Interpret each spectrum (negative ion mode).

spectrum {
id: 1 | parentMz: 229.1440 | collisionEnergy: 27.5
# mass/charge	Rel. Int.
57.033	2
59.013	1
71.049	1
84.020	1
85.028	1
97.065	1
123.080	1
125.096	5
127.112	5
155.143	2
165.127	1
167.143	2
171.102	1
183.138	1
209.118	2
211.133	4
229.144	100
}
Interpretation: Neutral losses: H2O to 211.133, CH2O2 to 183.138, CH2O2 + H2O to 165.127, C2H2O3 to 155.143.

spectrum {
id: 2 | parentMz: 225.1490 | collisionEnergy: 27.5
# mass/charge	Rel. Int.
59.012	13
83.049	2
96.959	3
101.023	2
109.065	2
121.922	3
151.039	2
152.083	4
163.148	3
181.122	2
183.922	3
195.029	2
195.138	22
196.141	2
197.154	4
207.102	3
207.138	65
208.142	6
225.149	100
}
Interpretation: Neutral losses: H2O to 207.138, CH2O to 195.138. Fragments with one fitting formula: 152.083 C7H10N3O-.

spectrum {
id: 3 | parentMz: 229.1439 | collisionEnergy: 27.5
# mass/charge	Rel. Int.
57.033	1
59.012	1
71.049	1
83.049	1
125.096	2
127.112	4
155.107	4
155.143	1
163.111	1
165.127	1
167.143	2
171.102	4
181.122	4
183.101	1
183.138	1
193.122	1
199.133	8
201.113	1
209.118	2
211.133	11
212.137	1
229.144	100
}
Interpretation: Neutral losses: H2O to 211.133, CH2O to 199.133, 2 H2O to 193.122, CH2O2 to 183.138.

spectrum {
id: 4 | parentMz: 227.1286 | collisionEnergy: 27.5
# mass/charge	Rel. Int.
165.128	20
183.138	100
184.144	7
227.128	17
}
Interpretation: Tentative composition C12H19O4-. This spectrum alone may not be enough to confirm it.

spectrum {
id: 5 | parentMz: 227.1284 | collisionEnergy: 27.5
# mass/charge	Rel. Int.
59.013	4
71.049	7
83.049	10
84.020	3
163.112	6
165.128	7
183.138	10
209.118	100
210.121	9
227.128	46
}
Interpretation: Neutral losses: H2O to 209.118, CO2 to 183.138.

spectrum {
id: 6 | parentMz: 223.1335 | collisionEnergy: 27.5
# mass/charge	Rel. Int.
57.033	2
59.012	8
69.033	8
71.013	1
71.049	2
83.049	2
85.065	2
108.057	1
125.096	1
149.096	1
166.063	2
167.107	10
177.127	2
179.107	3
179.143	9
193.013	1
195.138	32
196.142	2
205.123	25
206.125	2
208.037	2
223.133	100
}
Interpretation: Neutral losses: H2O to 205.123, CO to 195.138, CO2 to 179.143.

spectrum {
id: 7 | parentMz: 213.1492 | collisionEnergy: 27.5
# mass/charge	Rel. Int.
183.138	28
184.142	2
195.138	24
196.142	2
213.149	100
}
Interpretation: Neutral losses: H2O to 195.138, CH2O to 183.138.

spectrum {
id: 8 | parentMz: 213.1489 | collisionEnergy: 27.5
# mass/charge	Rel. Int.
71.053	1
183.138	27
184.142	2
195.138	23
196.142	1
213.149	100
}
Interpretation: Neutral losses: H2O to 195.138, CH2O to 183.138.

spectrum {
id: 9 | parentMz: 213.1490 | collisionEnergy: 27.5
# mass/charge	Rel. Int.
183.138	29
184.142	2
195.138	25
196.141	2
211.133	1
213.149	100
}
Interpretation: Neutral losses: H2O to 195.138, CH2O to 183.138.

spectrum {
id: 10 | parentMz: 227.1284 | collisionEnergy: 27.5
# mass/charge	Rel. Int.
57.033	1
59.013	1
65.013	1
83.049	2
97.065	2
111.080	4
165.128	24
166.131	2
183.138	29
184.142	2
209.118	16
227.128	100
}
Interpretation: Neutral losses: H2O to 209.118, CO2 to 183.138.

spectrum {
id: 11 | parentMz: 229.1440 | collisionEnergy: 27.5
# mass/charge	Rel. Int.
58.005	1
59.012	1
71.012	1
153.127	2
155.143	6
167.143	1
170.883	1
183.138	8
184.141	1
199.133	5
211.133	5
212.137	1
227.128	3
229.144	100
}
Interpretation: Neutral losses: H2O to 211.133, CH2O to 199.133, CH2O2 to 183.138, C2H2O3 to 155.143.

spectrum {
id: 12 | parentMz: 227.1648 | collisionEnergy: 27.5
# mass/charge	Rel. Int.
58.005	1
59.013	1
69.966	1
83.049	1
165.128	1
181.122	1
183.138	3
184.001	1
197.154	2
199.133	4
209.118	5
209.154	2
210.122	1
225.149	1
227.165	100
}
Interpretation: Neutral losses: C2H4 to 199.133, CH2O to 197.154, C2H6O to 181.122.

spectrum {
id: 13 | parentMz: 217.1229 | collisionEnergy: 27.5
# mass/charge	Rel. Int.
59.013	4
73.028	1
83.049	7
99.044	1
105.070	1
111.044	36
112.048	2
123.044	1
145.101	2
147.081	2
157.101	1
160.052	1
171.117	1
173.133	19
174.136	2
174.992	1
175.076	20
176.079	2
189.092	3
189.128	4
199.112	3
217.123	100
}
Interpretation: Neutral losses: CO to 189.128, C3H6 to 175.076, CO2 to 173.133.

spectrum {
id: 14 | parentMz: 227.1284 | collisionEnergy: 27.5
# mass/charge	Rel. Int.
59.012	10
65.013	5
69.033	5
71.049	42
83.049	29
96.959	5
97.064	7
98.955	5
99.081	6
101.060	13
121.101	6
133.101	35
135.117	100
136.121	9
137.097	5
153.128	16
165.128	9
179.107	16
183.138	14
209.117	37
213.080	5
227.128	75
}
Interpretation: Neutral losses: H2O to 209.117, CO2 to 183.138, C2H2O3 to 153.128.

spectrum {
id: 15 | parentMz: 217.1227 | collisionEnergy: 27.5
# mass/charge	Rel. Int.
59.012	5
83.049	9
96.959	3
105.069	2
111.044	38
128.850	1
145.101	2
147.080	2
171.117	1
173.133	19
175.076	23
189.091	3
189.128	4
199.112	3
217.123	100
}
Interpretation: Neutral losses: CO to 189.128, C3H6 to 175.076, CO2 to 173.133.

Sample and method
Source given for the study: Taraxacum mongolicum
Instrument: Q Exactive
Project: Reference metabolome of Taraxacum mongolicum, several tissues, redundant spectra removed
